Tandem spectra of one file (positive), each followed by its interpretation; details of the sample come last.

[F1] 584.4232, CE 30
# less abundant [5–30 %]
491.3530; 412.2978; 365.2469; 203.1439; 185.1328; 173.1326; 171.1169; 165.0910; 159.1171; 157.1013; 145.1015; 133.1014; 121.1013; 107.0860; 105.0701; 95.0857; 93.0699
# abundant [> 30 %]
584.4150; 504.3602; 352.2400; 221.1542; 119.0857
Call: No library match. No confident formula. Small ions: 157.1013 C12H13+, 145.1015 C11H13+, 119.0857 C9H11+. Retention time: 3.3 min.

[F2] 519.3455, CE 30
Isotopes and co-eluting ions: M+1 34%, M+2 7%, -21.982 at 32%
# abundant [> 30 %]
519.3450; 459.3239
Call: Ion formula probably C32H48NaO4+. Estimated probability 0.84. Retention time: 3.4 min.

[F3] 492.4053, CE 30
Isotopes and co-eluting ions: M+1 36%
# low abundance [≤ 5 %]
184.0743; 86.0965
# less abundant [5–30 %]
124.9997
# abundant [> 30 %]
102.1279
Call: Ion formula probably C30H54NO4+. This scan alone may not settle the call. Estimated probability 0.80. Retention time: 3.5 min.

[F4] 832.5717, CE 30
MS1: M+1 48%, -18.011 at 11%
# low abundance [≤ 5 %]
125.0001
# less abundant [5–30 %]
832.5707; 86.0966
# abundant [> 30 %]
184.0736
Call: Peaks explained: 184.0736 C5H15NO4P+, 125.0001 C2H6O4P+, 86.0966 C5H12N+. Ion formula probably C44H83NO11P+. Class: Glycerophospholipids. Estimated probability 0.72. Retention time: 3.5 min.

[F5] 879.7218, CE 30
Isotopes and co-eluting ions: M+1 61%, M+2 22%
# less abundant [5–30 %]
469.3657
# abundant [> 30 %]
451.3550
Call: Likely formula C29H48O2 ([2M+Na]+, ion C58H96NaO4+). Class: Steroids and steroid derivatives. Another ion of the same compound would help confirm this. Estimated probability 0.78. Retention time: 3.7 min.

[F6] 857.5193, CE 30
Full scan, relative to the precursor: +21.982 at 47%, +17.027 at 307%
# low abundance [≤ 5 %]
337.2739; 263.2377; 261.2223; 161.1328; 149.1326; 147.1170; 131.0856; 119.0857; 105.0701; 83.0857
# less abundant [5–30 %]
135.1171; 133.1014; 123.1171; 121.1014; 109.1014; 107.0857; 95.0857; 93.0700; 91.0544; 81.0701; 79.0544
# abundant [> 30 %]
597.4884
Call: Fragment formulas: 597.4884 C39H65O4+, 95.0857 C7H11+, 81.0701 C6H9+. A weak lead: PI 36:5, C45H77O13P, [M+H]+. Estimated probability 0.51. Retention time: 3.8 min.

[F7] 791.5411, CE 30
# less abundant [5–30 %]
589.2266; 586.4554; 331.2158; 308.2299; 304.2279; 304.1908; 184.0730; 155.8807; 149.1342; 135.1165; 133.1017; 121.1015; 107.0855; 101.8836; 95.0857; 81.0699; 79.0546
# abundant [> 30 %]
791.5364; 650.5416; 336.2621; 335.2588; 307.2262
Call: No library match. No confident formula. Small ions: 107.0855 C8H11+, 95.0857 C7H11+, 81.0699 C6H9+. Retention time: 3.9 min.

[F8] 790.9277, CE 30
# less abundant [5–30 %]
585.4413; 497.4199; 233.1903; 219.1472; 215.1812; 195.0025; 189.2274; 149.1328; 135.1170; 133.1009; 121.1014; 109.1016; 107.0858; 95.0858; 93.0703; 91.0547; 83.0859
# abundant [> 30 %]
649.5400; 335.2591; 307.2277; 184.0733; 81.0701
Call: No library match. No confident formula. Small ions: 149.1328 C11H17+, 93.0703 C7H9+, 81.0701 C6H9+. Retention time: 3.9 min.

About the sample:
Species: Arabidopsis thaliana
Instrument: Thermo Q Exactive HF hybrid Orbitrap
Method: lipidomics, CSH C18, positive mode
Material: plant tissue
Dataset: Arabidopsis Nit1 knockout metabolomics
Repository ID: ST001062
